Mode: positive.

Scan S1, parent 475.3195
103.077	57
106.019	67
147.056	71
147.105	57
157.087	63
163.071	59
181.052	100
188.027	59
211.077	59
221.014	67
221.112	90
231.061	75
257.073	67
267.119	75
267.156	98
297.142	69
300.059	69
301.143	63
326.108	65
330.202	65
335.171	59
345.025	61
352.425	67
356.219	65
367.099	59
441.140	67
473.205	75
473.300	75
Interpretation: Best ion formula, uncertain: C24H44N4NaO4+. This ion alone may not settle the call. Estimated probability 0.55. RT = 3.0 min.
Peak assignments: 103.077: C5H11O2+; 147.056: C8H7N2O+; 157.087: C8H13O3+; 163.071: C5H11N2O4+; 211.077: C14H11O2+; 231.061: C11H12NaO4+; 301.143: C16H22NaO4+ (loss of C8H22N4); 330.202: C18H29NNaO3+ (loss of C6H15N3O); 335.171: C14H24N4NaO4+ (loss of C10H20); 356.219: C20H31NNaO3+ (loss of C4H13N3O)

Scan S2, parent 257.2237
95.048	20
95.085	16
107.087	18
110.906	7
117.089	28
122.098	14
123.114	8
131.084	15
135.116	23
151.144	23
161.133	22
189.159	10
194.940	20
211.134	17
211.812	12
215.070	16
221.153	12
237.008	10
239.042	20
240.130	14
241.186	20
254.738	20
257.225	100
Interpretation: Best ion formula, uncertain: C19H29+. This scan alone may not settle the call. Some main peaks are unassigned, so the spectrum may be mixed. RT = 4.2 min

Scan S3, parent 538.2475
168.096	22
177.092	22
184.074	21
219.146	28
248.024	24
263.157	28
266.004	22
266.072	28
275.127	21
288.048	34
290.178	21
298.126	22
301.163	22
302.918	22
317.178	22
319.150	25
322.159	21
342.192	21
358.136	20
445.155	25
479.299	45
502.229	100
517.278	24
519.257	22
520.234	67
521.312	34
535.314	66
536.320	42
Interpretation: Precursor loses H2O to 520.234, 2 H2O to 502.229. No confident formula. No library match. RT = 4.5 min

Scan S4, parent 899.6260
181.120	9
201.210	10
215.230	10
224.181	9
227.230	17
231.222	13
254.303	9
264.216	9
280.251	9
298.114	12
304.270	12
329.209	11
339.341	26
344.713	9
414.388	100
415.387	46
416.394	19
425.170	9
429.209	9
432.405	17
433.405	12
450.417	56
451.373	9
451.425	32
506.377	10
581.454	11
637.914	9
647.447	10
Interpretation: Best ion formula, uncertain: C52H87N2O10+. This scan alone may not settle the call. Estimated probability 0.74. RT = 4.9 min.
Peak assignments: 264.216: C13H30NO4+; 298.114: C10H20NO9+; 339.341: C21H43N2O+; 415.387: C24H51N2O3+; 432.405: C25H54NO4+
Possible structures for C26H43NO5 [2M+H]+ (probability): Glycoursodeoxycholic acid, CC(CCC(=O)NCC(=O)O)C1CCC2C3C(O)CC4CC(O)CCC4(C)C3CCC12C (0.30); glycodeoxycholic acid, CC(CCC(=O)NCC(=O)O)C1CCC2C3CCC4CC(O)CCC4(C)C3CC(O)C12C (0.04); Glycohyodeoxycholic acid, CC(CCC(=O)NCC(=O)O)C1CCC2C3CC(O)C4CC(O)CCC4(C)C3CCC12C (0.03); other (0.63)

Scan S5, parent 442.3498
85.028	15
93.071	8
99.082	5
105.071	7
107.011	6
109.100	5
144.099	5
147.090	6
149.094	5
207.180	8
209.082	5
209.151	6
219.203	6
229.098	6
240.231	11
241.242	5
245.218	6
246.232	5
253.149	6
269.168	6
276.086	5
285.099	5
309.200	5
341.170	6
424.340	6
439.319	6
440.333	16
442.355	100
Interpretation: Best ion formula, uncertain: C25H48NO5+. The call may need more than this one scan. RT = 5.0 min

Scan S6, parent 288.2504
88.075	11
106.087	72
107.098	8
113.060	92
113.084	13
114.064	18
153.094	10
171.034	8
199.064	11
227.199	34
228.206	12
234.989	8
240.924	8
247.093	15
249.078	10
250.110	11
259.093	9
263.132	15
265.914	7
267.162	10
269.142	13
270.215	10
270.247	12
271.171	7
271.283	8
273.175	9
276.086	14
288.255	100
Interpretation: Tentatively Lauryl diethanolamide, CCCCCCCCCCCC(=O)N(CCO)CCO or a related isomer (C16H33NO3, [M+H]+). This scan alone may not settle the call. Estimated probability 0.54. RT = 5.2 min.
Peak assignments: 88.075: C4H10NO+; 106.087: C4H12NO2+ (loss of C12H22O); 113.060: C6H9O2+ (loss of C10H25NO); 227.199: C14H27O2+ (loss of C2H7NO); 288.255: C16H34NO3+ precursor
Possible structures for C16H33NO3 [M+H]+ (probability): Lauryl diethanolamide, CCCCCCCCCCCC(=O)N(CCO)CCO (0.24); other (0.76)

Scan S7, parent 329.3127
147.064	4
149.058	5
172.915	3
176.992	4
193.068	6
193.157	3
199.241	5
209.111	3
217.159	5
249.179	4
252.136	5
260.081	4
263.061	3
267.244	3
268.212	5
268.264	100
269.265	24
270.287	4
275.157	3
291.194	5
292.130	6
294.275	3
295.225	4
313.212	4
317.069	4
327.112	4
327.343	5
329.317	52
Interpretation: Likely formula C19H40N2O2 ([M+H]+, ion C19H41N2O2+). This scan alone may not settle the call. Estimated probability 0.81. RT = 5.2 min.
Peak assignments: 199.241: C14H31+ (loss of C5H10N2O2); 268.264: C17H34NO+ (loss of C2H7NO); 329.317: C19H41N2O2+ precursor
Possible structures for C19H40N2O2 [M+H]+ (probability): N,N-dimethyl-3-(tetradecanoylamino)propan-1-amine oxide, CCCCCCCCCCCCCC(=O)NCCC[N+](C)(C)[O-] (0.33); 6-(2-hydroxyethylamino)-N-undecylhexanamide, CCCCCCCCCCCNC(=O)CCCCCNCCO (0.03); other (0.64)

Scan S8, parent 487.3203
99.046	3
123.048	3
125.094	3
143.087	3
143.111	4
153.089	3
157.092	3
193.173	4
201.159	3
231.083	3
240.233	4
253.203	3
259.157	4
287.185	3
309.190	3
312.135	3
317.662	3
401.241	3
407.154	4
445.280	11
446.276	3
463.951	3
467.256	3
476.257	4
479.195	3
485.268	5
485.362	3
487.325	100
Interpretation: Best ion formula, uncertain: C24H48NaO8+. This ion alone may not settle the call. RT = 5.2 min

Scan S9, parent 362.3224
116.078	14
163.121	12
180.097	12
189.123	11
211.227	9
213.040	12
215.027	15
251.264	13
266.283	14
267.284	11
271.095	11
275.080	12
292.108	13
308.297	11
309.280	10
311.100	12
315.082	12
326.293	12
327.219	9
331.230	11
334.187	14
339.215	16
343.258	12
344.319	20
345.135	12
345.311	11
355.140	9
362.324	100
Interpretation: Best ion formula, uncertain: C20H44NO4+. This ion alone may not settle the call. Some main peaks are unassigned, so the spectrum may be mixed. RT = 5.4 min

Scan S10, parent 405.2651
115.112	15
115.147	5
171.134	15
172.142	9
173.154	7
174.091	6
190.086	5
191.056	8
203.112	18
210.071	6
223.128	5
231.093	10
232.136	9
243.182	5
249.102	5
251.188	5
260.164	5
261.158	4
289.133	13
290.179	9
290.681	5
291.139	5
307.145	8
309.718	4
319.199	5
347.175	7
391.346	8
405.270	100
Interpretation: Small ions: 172.142 C8H18N3O+, 115.147 C8H19+. No confident formula. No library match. RT = 7.4 min

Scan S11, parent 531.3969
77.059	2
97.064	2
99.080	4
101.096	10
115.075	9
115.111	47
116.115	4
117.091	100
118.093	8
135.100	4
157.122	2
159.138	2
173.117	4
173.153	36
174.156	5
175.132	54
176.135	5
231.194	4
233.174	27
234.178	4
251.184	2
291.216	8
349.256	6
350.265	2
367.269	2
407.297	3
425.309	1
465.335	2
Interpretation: Tentative formulas, best first: C28H55N2O7+ 0.09. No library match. RT = 8.2 min

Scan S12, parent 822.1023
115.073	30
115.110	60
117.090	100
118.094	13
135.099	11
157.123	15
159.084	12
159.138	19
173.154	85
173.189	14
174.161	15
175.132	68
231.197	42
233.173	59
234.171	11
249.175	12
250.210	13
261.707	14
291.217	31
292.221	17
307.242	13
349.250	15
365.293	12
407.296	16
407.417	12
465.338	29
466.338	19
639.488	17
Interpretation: Small ions: 174.161 C8H20N3O+, 173.189 C11H25O+. No confident formula. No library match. RT = 8.3 min

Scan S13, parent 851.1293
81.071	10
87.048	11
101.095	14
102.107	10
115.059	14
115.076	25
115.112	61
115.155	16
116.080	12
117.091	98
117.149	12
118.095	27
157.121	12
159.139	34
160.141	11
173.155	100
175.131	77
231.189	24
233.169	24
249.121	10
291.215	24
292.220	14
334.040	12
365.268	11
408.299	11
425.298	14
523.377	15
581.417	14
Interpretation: Small ions: 81.071 C6H9+. No confident formula. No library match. RT = 8.9 min

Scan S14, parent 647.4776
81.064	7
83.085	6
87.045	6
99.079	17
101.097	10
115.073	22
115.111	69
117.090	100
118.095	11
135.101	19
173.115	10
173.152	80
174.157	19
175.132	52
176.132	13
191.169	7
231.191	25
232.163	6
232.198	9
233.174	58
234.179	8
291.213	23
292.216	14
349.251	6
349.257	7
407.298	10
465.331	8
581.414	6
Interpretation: Small ions: 135.101 C6H15O3+, 87.045 C4H7O2+, 83.085 C6H11+. No confident formula. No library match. RT = 9.0 min

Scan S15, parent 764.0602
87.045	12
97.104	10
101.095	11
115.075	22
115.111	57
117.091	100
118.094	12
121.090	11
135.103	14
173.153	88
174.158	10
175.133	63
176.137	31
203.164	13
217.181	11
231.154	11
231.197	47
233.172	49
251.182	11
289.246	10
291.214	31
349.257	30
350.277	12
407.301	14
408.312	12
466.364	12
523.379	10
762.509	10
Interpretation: Small ions: 87.045 C4H7O2+. No confident formula. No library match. RT = 9.6 min

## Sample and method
Source: Homo sapiens
Instrument: maXis
Sample metadata: clinical group: healthy; material: skin swab, armpit; time: Week 4; method: reverse phase C18, positive ESI, Maxis Impact II
Data set: Lululemon clothes study
Accession: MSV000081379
